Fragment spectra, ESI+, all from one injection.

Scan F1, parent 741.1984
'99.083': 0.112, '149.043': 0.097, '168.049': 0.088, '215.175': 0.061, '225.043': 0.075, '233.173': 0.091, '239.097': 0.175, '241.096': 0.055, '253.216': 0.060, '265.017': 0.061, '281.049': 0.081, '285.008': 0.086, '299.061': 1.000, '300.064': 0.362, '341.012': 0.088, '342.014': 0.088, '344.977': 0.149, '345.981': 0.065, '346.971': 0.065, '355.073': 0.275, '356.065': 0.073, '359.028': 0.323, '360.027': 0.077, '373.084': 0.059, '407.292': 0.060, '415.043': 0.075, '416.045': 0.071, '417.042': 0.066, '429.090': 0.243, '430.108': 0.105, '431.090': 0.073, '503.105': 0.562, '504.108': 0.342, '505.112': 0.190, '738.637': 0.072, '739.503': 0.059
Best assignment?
Reads as siloxane background ion. Estimated probability 0.95. Observed at 546 s.

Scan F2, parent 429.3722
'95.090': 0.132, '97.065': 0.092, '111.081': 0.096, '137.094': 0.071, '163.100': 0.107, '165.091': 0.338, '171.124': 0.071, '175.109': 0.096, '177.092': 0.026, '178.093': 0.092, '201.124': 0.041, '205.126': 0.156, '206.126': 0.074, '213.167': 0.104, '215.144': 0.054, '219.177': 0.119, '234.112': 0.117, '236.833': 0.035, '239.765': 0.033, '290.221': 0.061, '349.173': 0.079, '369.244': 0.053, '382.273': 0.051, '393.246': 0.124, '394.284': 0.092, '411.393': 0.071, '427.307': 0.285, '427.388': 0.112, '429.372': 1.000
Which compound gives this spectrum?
Best ion formula, uncertain: C29H49O2+. Observed at 551 s.

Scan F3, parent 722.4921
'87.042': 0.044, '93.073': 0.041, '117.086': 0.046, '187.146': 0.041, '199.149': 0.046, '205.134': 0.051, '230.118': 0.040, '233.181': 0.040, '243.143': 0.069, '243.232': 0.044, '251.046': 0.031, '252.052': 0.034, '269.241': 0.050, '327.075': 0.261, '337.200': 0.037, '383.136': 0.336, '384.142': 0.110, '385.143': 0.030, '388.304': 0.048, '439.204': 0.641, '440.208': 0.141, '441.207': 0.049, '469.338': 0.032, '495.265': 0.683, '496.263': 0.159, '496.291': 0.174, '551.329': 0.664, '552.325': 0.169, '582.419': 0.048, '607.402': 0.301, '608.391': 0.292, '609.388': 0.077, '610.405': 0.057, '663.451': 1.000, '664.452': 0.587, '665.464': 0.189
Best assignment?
Best ion formula, uncertain: C44H69NO5P+. Estimated probability 0.58. Observed at 551 s.
Fragment ions: m/z 199.149 C15H19+; m/z 243.232 C15H31O2+; m/z 327.075 C18H16O4P+; m/z 439.204 C26H32O4P+; m/z 495.265 C30H40O4P+; m/z 496.263 C29H39NO4P+; m/z 551.329 C34H48O4P+ (C10H21NO lost); m/z 552.325 C33H47NO4P+ (C11H22O lost); m/z 608.391 C37H55NO4P+ (C7H14O lost); m/z 610.405 C37H57NO4P+ (C7H12O lost); m/z 663.451 C42H64O4P+ (C2H5NO lost); m/z 664.452 C41H63NO4P+ (C3H6O lost); m/z 665.464 C42H66O4P+ (C2H3NO lost)

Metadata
Sample origin: Homo sapiens
Mass spectrometer: maXis
Preparation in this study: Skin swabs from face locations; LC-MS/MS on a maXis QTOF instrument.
This injection: treatment: Colgate facial cleanser; time: day 1, 24 hours after first use; material: facial skin swab
Title: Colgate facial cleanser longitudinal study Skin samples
